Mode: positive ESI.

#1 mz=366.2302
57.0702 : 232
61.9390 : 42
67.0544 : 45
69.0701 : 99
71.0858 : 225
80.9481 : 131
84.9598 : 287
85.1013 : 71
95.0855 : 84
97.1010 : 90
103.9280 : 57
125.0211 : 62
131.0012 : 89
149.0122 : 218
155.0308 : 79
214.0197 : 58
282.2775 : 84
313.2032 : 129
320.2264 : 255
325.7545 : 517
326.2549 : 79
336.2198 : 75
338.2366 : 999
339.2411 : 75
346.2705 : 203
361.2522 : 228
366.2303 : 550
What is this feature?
Mass differences fit CO to 338.2366. By mass alone: 97.1010 C7H13+, 95.0855 C7H11+, 85.1013 C6H13+, 71.0858 C5H11+, 69.0701 C5H9+, 57.0702 C4H9+. Elutes at 7.8 min.

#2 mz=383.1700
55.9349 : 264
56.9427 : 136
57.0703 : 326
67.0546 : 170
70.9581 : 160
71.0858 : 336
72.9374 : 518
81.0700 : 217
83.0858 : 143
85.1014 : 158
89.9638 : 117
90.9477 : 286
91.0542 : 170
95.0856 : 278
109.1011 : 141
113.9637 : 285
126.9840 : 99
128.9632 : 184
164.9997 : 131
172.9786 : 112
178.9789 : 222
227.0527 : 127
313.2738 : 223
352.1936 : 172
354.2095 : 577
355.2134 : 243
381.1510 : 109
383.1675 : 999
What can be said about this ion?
Reads as iron adduct ion (FeC13H33N3O6+). A better scan would help confirm this. Elutes at 7.8 min.

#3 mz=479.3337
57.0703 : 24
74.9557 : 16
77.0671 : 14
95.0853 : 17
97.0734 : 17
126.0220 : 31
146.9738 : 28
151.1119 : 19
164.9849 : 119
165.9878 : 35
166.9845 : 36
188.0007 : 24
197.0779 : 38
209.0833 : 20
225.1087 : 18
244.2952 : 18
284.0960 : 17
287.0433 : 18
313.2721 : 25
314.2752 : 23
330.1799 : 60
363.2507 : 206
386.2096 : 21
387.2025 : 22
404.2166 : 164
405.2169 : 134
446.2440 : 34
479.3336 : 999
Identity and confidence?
Ion formula probably C26H48NaO6+. A better scan would help confirm this. Elutes at 7.8 min.

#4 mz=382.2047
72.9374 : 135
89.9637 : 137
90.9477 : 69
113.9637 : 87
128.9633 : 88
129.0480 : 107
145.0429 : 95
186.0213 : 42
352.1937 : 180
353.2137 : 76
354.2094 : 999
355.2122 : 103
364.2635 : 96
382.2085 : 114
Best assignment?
Mass differences fit CO to 354.2094, CH2O to 352.1937. Elutes at 7.8 min.

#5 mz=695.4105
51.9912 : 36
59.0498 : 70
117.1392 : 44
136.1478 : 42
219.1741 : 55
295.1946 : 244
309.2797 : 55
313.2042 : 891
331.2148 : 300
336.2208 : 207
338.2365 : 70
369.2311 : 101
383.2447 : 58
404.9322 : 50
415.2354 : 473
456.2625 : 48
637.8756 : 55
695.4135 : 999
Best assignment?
Ion formula probably C39H60NaO9+. This ion alone may not settle the call. Elutes at 7.8 min.

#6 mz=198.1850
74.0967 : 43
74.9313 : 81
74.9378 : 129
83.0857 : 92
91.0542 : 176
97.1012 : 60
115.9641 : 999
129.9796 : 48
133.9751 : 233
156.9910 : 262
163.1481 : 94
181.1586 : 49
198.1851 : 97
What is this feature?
The ion is C12H24NO+. A better scan would help confirm this. Much of the strong signal is not assigned to this ion. Elutes at 7.8 min.

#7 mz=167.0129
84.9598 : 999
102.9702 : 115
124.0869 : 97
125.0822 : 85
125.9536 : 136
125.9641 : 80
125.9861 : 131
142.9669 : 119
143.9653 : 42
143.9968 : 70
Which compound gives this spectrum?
Reads as inorganic or metal-containing ion. Elutes at 7.8 min.

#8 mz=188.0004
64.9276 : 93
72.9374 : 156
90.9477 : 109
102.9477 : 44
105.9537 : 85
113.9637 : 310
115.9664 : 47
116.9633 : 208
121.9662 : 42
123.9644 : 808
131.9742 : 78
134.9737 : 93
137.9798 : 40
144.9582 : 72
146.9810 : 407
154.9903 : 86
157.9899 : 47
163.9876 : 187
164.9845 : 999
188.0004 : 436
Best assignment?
Reads as inorganic or metal-containing ion. Elutes at 7.8 min.

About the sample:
Sample origin: Mus musculus
Instrument: Q Exactive
Preparation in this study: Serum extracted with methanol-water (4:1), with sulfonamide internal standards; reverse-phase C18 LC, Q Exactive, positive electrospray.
Sample: material: serum; strain: C57BL/6N; extract: methanol-water (4:1); treatment: control (no sleep deprivation); health: healthy; method: C18 reverse phase, positive mode, Q Exactive
Dataset: ONR Primary - plasma
MassIVE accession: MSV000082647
